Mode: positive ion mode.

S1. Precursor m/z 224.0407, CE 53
m_z: 58.9953 intensity: 158 assignment: C2H3S+;
m_z: 61.0110 intensity: 587 assignment: C2H5S+;
m_z: 62.0523 intensity: 20;
m_z: 81.9172 intensity: 25;
m_z: 86.9901 intensity: 35;
m_z: 88.0217 intensity: 999 assignment: C3H6NS+;
m_z: 92.0004 intensity: 43;
m_z: 130.0327 intensity: 88 assignment: C5H8NOS+ (C2H6O2S lost);
m_z: 134.0271 intensity: 699 assignment: C4H8NO2S+ (C3H6OS lost);
m_z: 156.1449 intensity: 24;
m_z: 170.0391 intensity: 27;
m_z: 176.0379 intensity: 134 assignment: C6H10NO3S+ (CH4S lost);
m_z: 176.1432 intensity: 31;
m_z: 195.9580 intensity: 28
What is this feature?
[M+H]+ of C7H13NO3S2; best candidate, uncertain: 2-acetamido-3-(methylsulfanylmethylsulfanyl)propanoic acid, CSCSCC(NC(C)=O)C(=O)O. Class: Carboxylic acids and derivatives. Estimated probability 0.66. It comes off at 1.4 min.
Structure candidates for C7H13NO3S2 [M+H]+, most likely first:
  2-acetamido-3-(methylsulfanylmethylsulfanyl)propanoic acid, CSCSCC(NC(C)=O)C(=O)O, p=66%
  other, p=34%

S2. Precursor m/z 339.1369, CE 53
m_z: 56.0499 intensity: 435 assignment: C3H6N+;
m_z: 61.0110 intensity: 968 assignment: C2H5S+;
m_z: 79.0544 intensity: 45 assignment: C6H7+;
m_z: 84.0807 intensity: 62 assignment: C5H10N+;
m_z: 91.0546 intensity: 95 assignment: C7H7+;
m_z: 91.9997 intensity: 77;
m_z: 92.0057 intensity: 76;
m_z: 93.0702 intensity: 78 assignment: C7H9+;
m_z: 95.0492 intensity: 73 assignment: C6H7O+;
m_z: 98.0604 intensity: 55 assignment: C5H8NO+;
m_z: 103.0543 intensity: 339 assignment: C8H7+;
m_z: 104.0529 intensity: 418 assignment: C4H10NS+;
m_z: 120.0809 intensity: 999 assignment: C8H10N+;
m_z: 146.0642 intensity: 150 assignment: C6H12NOS+;
m_z: 166.0863 intensity: 703 assignment: C9H12NO2+;
m_z: 170.1820 intensity: 40;
m_z: 174.0588 intensity: 174 assignment: C7H12NO2S+;
m_z: 308.3853 intensity: 39
Best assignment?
Likely N-acetyl-methionyl-phenylalanine, CSCCC(NC(C)=O)C(=O)NC(Cc1ccccc1)C(=O)O or a close isomer (C16H22N2O4S, [M+H]+). Class: Carboxylic acids and derivatives. Estimated probability 0.75. It comes off at 1.4 min.
Structure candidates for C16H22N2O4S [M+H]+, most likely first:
  N-acetyl-methionyl-phenylalanine, CSCCC(NC(C)=O)C(=O)NC(Cc1ccccc1)C(=O)O, p=75%
  other, p=25%

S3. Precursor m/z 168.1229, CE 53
m_z: 54.9277 intensity: 44;
m_z: 64.9881 intensity: 51;
m_z: 69.0449 intensity: 109;
m_z: 89.0598 intensity: 999 assignment: C4H9O2+ (C2H9NO2 lost);
m_z: 92.0005 intensity: 78;
m_z: 92.0052 intensity: 109;
m_z: 133.0857 intensity: 107 assignment: C6H13O3+ (H2O + NH3 lost);
m_z: 140.0818 intensity: 219;
m_z: 151.0969 intensity: 467 assignment: C6H15O4+ (NH3 lost)
Which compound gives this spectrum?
Likely Triethylene glycol, OCCOCCOCCO (C6H14O4, [M+NH4]+). Class: Organooxygen compounds. Estimated probability 0.79. It comes off at 1.4 min.
Structure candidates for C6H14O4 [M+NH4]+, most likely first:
  Triethylene glycol, OCCOCCOCCO, p=79%
  other, p=21%

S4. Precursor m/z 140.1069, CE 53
m_z: 84.0445 intensity: 197 assignment: C4H6NO+ (C4H8 lost);
m_z: 92.0029 intensity: 162;
m_z: 98.0600 intensity: 124 assignment: C5H8NO+ (C3H6 lost);
m_z: 98.0966 intensity: 130 assignment: C6H12N+ (C2H2O lost);
m_z: 122.0967 intensity: 292 assignment: C8H12N+ (H2O lost);
m_z: 140.1071 intensity: 999 assignment: precursor
Best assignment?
Likely formula C8H13NO ([M+H]+, ion C8H14NO+). Estimated probability 0.73. It comes off at 1.5 min.
Structure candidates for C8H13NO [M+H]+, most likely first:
  Supinidine, OCC1=CCN2CCCC12, p=6%
  2-butyl-1,2-dihydropyrrol-5-one, CCCCC1C=CC(=O)N1, p=4%
  1-(1-methylpyrrolidin-2-ylidene)propan-2-one, CC(=O)C=C1CCCN1C, p=3%
  other, p=87%

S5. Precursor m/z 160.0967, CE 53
m_z: 55.0546 intensity: 40 assignment: C4H7+;
m_z: 56.0499 intensity: 103 assignment: C3H6N+;
m_z: 72.0809 intensity: 22;
m_z: 79.0416 intensity: 56;
m_z: 82.0650 intensity: 23;
m_z: 100.0757 intensity: 999 assignment: C5H10NO+ (C2H4O2 lost);
m_z: 111.0317 intensity: 40;
m_z: 119.0602 intensity: 88
What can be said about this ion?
Likely C2:0 N-Acyl 5-aminovaleric acid, CC(=O)NCCCCC(=O)O (C7H13NO3, [M+H]+). Estimated probability 0.80. It comes off at 1.5 min.
Structure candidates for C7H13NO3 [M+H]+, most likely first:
  C2:0 N-Acyl 5-aminovaleric acid, CC(=O)NCCCCC(=O)O, p=80%
  other, p=20%

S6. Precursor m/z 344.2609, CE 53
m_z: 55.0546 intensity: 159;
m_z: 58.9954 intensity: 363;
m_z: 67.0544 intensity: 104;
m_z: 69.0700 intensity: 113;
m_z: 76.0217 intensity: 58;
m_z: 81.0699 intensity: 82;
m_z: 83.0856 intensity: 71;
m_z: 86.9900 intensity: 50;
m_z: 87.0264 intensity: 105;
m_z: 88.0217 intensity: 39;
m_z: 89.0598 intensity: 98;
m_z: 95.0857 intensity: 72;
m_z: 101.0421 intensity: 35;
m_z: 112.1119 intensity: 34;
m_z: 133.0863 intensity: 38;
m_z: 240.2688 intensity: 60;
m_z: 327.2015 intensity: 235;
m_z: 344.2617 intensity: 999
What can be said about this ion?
Low-mass fragments fit 133.0863 C6H13O3+, 112.1119 C7H14N+, 95.0857 C7H11+, 89.0598 C4H9O2+, 83.0856 C6H11+, 81.0699 C6H9+, 69.0700 C5H9+, 67.0544 C5H7+, 55.0546 C4H7+. Possible markers: 89.0598 (polyethylene glycol unit). Formula: undetermined. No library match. It comes off at 1.5 min.

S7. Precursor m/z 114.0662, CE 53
m_z: 51.0469 intensity: 10;
m_z: 72.0446 intensity: 33 assignment: C3H6NO+ (CH2N2 lost);
m_z: 86.0714 intensity: 80 assignment: C3H8N3+ (CO lost);
m_z: 104.0819 intensity: 49;
m_z: 107.9381 intensity: 12;
m_z: 114.0664 intensity: 999 assignment: precursor
Which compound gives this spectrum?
Likely formula C4H7N3O ([M+H]+, ion C4H8N3O+). Estimated probability 0.88. It comes off at 1.6 min.
Structure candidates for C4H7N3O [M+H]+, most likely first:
  Creatinine, Cn1cc(O)nc1N, p=30%
  other, p=70%

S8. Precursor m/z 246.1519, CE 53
m_z: 55.0546 intensity: 154 assignment: C4H7+;
m_z: 56.0497 intensity: 127 assignment: C3H6N+;
m_z: 58.9953 intensity: 999 assignment: C2H3S+;
m_z: 67.0544 intensity: 170 assignment: C5H7+;
m_z: 69.0700 intensity: 125 assignment: C5H9+;
m_z: 81.0700 intensity: 174 assignment: C6H9+;
m_z: 85.0107 intensity: 897 assignment: C4H5S+;
m_z: 102.0374 intensity: 527 assignment: C4H8NS+;
m_z: 102.0551 intensity: 253 assignment: C4H8NO2+;
m_z: 118.0653 intensity: 513 assignment: C8H8N+;
m_z: 142.1592 intensity: 149 assignment: C9H20N+;
m_z: 151.0448 intensity: 328;
m_z: 182.0638 intensity: 754;
m_z: 205.0645 intensity: 769;
m_z: 210.0592 intensity: 151;
m_z: 228.0686 intensity: 662;
m_z: 229.1262 intensity: 218 assignment: C12H21O2S+ (NH3 lost);
m_z: 246.1524 intensity: 598 assignment: precursor
Identity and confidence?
[M+H]+ of C12H23NO2S; best candidate, uncertain: 2-octyl-1,3-thiazolidine-4-carboxylic acid, CCCCCCCCC1NC(C(=O)O)CS1. Estimated probability 0.56. It comes off at 1.6 min.
Structure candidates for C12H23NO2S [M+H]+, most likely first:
  2-octyl-1,3-thiazolidine-4-carboxylic acid, CCCCCCCCC1NC(C(=O)O)CS1, p=56%
  other, p=44%

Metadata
Organism: Mus musculus
Instrument: Thermo Q Exactive Orbitrap
Treatment: vehicle (saline)
Material: duodenum intestinal content
Time: 4 h after injection
Sample: sample source: Intestinal content; treatment group: Vehicle; chromatography: HILIC; Merck SeQuant ZIC-HILIC (150 x 2.1 mm, 5 µm)
Project: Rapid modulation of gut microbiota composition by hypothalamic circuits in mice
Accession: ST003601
